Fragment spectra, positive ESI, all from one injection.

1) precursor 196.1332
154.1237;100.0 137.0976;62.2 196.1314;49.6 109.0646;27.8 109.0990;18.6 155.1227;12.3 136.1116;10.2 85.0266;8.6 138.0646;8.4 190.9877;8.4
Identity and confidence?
Ion formula C11H18NO2+; adduct and structure open. A better scan would help confirm this. RT = 147 s

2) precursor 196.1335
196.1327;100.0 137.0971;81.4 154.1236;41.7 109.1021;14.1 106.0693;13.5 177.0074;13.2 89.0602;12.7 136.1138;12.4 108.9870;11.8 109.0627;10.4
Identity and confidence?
Best ion formula, uncertain: C11H18NO2+. RT = 148 s

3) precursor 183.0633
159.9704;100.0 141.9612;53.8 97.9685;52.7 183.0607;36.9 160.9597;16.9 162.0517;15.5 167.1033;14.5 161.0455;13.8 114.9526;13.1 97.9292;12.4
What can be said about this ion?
Reads as inorganic or metal-containing ion. A better scan would help confirm this. Estimated probability 0.77. RT = 148 s

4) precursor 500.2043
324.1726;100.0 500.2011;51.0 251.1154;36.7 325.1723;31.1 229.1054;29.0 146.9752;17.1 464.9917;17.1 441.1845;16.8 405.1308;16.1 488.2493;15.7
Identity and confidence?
Best ion formula, uncertain: C25H30N3O8+. A better scan would help confirm this. RT = 151 s

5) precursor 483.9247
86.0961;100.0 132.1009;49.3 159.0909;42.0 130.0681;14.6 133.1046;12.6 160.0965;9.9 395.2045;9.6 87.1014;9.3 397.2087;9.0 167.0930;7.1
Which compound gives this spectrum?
Low-mass fragments fit 159.0909 C10H11N2+, 86.0961 C5H12N+. No formula scored well. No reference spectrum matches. RT = 153 s

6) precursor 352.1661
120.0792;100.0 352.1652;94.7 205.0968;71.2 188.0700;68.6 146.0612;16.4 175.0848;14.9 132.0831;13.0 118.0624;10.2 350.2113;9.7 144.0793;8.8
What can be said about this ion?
Ion formula C20H22N3O3+; adduct and structure open. A better scan would help confirm this. Estimated probability 0.98. RT = 155 s.
Assigned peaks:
- 188.0700 C11H10NO2+ (C9H12N2O lost)
- 205.0968 C11H13N2O2+ (C9H9NO lost)
- 352.1652 precursor

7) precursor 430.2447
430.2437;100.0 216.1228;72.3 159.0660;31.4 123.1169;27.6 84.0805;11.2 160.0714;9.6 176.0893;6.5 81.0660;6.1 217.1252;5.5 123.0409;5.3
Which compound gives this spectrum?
Best ion formula, uncertain: C21H36NO8+. A better scan would help confirm this. Estimated probability 0.72. RT = 158 s.
Assigned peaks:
- 84.0805 C5H10N+
- 123.1169 C9H15+
- 216.1228 C10H18NO4+
- 430.2437 precursor

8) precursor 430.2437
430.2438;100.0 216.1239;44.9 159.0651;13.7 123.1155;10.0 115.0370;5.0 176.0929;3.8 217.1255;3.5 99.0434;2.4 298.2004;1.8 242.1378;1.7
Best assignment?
Ion formula C21H36NO8+; adduct and structure open. A better scan would help confirm this. RT = 160 s

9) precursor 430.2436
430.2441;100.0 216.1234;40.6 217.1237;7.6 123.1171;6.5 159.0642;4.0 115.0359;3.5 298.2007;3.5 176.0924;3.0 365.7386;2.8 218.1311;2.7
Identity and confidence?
Best ion formula, uncertain: C21H36NO8+. Estimated probability 0.75. RT = 161 s.
Assigned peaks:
- 123.1171 C9H15+
- 159.0642 C7H11O4+
- 176.0924 C7H14NO4+
- 216.1234 C10H18NO4+
- 298.2007 C16H28NO4+ (C5H8O4 lost)
- 430.2441 precursor

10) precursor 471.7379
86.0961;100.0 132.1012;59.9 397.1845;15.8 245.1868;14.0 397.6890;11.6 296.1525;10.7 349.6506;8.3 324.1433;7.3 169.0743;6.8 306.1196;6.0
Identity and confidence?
Low-mass fragments fit 86.0961 C5H12N+. No formula scored well. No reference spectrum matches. RT = 165 s

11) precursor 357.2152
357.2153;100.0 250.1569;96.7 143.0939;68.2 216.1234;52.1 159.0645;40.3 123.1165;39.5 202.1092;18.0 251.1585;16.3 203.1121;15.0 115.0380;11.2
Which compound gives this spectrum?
Low-mass fragments fit 123.1165 C9H15+. No formula scored well. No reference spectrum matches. RT = 165 s

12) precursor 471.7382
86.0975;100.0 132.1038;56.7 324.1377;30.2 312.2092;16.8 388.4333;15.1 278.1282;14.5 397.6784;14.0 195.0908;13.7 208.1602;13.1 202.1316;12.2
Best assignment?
No formula scored well. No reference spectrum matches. RT = 167 s

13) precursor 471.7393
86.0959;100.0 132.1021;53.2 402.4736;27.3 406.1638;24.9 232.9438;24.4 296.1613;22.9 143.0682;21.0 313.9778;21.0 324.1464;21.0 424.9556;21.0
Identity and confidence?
Low-mass fragments fit 132.1021 C6H14NO2+, 86.0959 C5H12N+. No formula scored well. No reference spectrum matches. RT = 168 s

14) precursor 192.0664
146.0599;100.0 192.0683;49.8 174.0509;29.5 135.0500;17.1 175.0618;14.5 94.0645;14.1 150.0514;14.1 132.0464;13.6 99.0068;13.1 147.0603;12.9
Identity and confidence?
Ion formula C10H10NO3+; adduct and structure open. A better scan would help confirm this. Estimated probability 0.98. RT = 169 s.
Assigned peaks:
- 94.0645 C6H8N+ (C4H2O3 lost)
- 99.0068 C4H3O3+ (C6H7N lost)
- 146.0599 C9H8NO+ (CH2O2 lost)
- 175.0618 C10H9NO2+•

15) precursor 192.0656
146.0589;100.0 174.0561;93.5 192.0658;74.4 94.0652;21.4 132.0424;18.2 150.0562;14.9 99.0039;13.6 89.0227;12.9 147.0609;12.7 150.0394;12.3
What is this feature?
C10H10NO3+; most likely C10H9NO3 as [M+H]+. No structure assigned. RT = 171 s

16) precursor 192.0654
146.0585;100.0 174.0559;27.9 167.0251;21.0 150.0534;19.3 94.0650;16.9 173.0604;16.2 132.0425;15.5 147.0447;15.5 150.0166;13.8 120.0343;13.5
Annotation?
Mass differences fit CH3NO to 147.0447. Low-mass fragments fit 94.0650 C6H8N+. No formula scored well. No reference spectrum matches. RT = 172 s

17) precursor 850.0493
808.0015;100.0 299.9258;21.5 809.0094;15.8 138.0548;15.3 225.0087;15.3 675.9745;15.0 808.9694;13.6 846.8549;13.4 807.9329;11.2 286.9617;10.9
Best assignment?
Mass differences fit C3H6 to 808.0015. Low-mass fragments fit 138.0548 C7H8NO2+. No formula scored well. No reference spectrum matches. RT = 175 s

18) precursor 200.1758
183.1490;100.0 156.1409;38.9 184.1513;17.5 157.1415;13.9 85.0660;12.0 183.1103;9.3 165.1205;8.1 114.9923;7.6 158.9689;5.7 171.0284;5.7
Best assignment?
C10H22N3O+; most likely C10H21N3O as [M+H]+. No structure assigned. A better scan would help confirm this. Estimated probability 0.75. RT = 183 s.
Assigned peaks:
- 183.1490 C10H19N2O+ (NH3 lost)

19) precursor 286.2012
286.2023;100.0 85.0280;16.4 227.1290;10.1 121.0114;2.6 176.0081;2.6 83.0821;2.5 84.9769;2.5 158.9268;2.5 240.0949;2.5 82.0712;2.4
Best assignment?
Ion formula C15H28NO4+; adduct and structure open. RT = 184 s

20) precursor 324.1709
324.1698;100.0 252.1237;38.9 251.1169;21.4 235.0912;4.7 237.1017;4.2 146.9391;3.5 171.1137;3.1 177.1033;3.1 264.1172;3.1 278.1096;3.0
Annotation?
Best ion formula, uncertain: C19H22N3O2+. RT = 187 s

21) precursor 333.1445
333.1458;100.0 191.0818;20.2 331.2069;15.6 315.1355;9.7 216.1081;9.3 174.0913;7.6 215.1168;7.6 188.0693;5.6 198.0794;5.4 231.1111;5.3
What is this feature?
Ion formula C17H21N2O5+; adduct and structure open. A better scan would help confirm this. RT = 189 s

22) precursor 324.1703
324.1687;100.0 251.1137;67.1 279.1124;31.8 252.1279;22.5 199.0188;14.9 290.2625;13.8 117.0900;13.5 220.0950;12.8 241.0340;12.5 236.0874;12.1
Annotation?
C19H22N3O2+; most likely C19H21N3O2 as [M+H]+. No structure assigned. Some main peaks are unassigned, so the spectrum may be mixed. RT = 189 s

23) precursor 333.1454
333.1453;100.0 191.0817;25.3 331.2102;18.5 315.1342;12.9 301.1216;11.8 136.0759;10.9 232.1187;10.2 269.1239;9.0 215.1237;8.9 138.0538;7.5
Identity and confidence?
Best ion formula, uncertain: C17H21N2O5+. A better scan would help confirm this. RT = 190 s

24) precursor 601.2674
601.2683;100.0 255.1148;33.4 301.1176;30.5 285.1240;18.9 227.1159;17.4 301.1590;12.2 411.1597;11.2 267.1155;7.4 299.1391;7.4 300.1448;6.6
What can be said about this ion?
C33H37N4O7+; most likely C33H36N4O7 as [M+H]+. No structure assigned. Likely class: Tetrapyrroles and derivatives. Estimated probability 0.93. RT = 191 s.
Assigned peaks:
- 267.1155 C21H15+
- 285.1240 C16H17N2O3+
- 299.1391 C17H19N2O3+
- 300.1448 C14H22NO6+
- 301.1176 C16H17N2O4+
- 301.1590 C22H21O+
- 411.1597 C27H23O4+ (C6H14N4O3 lost)
- 601.2683 precursor

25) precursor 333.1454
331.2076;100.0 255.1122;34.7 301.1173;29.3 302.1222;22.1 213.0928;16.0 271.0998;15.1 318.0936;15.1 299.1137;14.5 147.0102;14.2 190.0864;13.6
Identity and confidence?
Best ion formula, uncertain: C17H21N2O5+. A better scan would help confirm this. Some main peaks are unassigned, so the spectrum may be mixed. RT = 191 s

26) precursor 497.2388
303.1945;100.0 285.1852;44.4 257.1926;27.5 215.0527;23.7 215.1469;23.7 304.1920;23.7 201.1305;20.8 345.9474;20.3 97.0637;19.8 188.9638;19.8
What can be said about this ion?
Best ion formula, uncertain: C25H37O10+. A better scan would help confirm this. Some main peaks are unassigned, so the spectrum may be mixed. RT = 192 s

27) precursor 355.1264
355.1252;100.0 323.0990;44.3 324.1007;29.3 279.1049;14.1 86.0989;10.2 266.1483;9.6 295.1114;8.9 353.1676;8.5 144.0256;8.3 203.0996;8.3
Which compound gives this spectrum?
Best ion formula, uncertain: C17H20N2NaO5+. A better scan would help confirm this. RT = 193 s

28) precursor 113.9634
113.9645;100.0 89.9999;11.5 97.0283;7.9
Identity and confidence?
Reads as inorganic or metal-containing ion. A better scan would help confirm this. Estimated probability 0.78. RT = 195 s

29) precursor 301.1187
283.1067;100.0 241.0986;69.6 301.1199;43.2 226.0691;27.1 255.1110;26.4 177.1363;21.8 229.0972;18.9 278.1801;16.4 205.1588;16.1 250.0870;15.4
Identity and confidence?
C16H17N2O4+; most likely C16H16N2O4 as [M+H]+. No structure assigned. RT = 197 s

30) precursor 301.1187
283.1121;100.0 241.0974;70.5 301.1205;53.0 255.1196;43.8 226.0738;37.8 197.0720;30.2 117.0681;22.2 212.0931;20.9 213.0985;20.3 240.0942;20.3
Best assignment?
Mass differences fit C2H4O2 to 241.0974. No formula scored well. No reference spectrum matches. RT = 199 s

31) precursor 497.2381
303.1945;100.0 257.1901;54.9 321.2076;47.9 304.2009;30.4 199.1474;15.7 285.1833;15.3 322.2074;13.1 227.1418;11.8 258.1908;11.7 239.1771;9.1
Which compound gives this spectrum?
Ion formula C25H37O10+; adduct and structure open. A better scan would help confirm this. Estimated probability 0.94. RT = 200 s.
Assigned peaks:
- 199.1474 C15H19+
- 227.1418 C16H19O+
- 257.1901 C18H25O+
- 285.1833 C19H25O2+
- 303.1945 C19H27O3+ (C6H10O7 lost)

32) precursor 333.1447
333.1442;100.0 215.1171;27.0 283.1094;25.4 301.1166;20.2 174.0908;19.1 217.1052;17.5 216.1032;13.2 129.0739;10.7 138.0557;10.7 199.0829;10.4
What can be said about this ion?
Ion formula C17H21N2O5+; adduct and structure open. A better scan would help confirm this. RT = 200 s

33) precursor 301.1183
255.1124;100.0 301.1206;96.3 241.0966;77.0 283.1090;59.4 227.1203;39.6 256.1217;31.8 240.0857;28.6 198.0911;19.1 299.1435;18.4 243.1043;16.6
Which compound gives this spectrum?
Mass differences fit CH2O2 to 255.1124, C2H4O2 to 241.0966. No formula scored well. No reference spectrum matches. RT = 203 s

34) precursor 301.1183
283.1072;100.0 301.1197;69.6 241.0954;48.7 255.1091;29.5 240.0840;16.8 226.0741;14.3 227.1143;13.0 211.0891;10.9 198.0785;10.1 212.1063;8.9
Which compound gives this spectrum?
Mass differences fit H2O to 283.1072. No formula scored well. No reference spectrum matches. RT = 204 s

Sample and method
Organism or sample type: Homo sapiens
Acquired on: maXis 4G
Study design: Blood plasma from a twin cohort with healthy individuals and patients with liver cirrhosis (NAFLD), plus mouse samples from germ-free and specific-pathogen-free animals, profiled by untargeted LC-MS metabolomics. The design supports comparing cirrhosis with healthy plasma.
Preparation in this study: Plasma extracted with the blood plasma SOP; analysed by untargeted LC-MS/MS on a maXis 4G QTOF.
This injection: material: blood plasma; clinical group: healthy
Project: Nobel twin study blood plasma
Tags: blood, serum, twins, NAFLD, Cirrhosis
Accession: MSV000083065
